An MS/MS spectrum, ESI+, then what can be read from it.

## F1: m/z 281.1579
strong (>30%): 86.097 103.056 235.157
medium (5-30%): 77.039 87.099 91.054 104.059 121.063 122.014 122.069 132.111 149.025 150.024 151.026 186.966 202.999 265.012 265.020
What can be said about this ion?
Ion formula probably C15H22NO4+. The selected precursor is its M+1 isotope peak. Elutes at 19.4 min.

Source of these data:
Source given for the study: vinegar
Acquired on: Agilent 5977B,  TripleTOF5600
Material: commercial vinegar
Title: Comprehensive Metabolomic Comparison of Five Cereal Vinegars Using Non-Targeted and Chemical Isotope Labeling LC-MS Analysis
